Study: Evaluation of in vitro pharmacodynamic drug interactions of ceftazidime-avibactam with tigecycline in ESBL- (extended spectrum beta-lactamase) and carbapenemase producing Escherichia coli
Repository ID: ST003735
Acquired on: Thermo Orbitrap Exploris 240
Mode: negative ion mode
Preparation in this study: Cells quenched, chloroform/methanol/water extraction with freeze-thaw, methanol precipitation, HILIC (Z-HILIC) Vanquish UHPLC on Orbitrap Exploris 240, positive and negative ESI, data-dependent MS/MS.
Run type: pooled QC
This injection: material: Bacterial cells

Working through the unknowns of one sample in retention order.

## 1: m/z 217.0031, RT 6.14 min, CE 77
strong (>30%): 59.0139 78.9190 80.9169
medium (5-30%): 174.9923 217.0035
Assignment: Unknown. The spectrum may be mixed.

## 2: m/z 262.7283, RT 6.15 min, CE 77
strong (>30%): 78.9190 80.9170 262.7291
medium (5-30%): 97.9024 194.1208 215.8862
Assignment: Likely inorganic or metal-containing ion.

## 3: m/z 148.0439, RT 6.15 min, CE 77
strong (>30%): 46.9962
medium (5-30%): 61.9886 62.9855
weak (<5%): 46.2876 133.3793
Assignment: Methionine, CSCCC(N)C(=O)O; C5H11NO2S, [M-H]-. No standard was run. Likely class: Carboxylic acids and derivatives.
Ranked candidates for C5H11NO2S [M-H]-: Methionine, CSCCC(N)C(=O)O (90%); not listed (10%)

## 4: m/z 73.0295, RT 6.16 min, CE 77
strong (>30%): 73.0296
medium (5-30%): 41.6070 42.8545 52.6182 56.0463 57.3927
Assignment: Ion formula C3H5O2-; adduct and structure open. This ion alone may not settle the call.

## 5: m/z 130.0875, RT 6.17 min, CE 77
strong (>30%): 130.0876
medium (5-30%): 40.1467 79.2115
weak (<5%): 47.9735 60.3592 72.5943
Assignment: Tentative composition C6H12NO2-. A better scan would help confirm this.

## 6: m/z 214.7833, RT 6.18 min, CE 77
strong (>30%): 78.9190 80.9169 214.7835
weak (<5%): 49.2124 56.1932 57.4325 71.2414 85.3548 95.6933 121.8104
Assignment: Likely inorganic or metal-containing ion. A better scan would help confirm this.

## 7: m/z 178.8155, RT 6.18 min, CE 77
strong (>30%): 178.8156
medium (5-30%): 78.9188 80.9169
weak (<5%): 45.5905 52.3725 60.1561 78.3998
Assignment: Likely inorganic or metal-containing ion. A better scan would help confirm this.

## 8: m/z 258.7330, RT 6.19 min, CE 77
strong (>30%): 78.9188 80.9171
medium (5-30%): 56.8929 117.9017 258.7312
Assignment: Likely inorganic or metal-containing ion.

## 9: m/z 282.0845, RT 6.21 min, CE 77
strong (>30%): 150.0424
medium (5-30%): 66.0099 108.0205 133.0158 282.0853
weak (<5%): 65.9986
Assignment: Mass differences fit C5H8O4 to 150.0424. Fragment formulas: 150.0424 C5H4N5O-, 108.0205 C4H2N3O-. [M-H]- of C10H13N5O5, probably Guanosine, Nc1nc2c(ncn2C2OC(CO)C(O)C2O)c(=O)[nH]1.
Ranked candidates for C10H13N5O5 [M-H]-: Guanosine, Nc1nc2c(ncn2C2OC(CO)C(O)C2O)c(=O)[nH]1 (83%); not listed (17%)

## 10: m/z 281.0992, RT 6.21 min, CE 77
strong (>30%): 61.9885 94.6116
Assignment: Tentative composition C9H17N2O8-. A better scan would help confirm this. The spectrum may be mixed.

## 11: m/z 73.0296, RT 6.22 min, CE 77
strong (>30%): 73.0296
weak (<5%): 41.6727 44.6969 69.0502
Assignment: Ion formula C3H5O2-; adduct and structure open. A better scan would help confirm this.

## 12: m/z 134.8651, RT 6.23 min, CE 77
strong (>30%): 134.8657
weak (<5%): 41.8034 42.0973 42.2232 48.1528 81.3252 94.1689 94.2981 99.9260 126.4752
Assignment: Likely inorganic or metal-containing ion. A better scan would help confirm this.

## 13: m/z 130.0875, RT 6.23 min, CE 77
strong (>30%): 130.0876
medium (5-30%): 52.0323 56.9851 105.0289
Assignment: Ion formula C6H12NO2-; adduct and structure open.

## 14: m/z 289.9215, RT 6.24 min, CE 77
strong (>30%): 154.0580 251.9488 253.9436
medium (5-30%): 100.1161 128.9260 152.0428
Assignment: Likely inorganic or metal-containing ion.

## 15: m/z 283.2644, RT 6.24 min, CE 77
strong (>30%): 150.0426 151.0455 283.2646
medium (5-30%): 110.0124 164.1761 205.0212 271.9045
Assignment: Tentative composition C18H35O2-. The spectrum may be mixed.
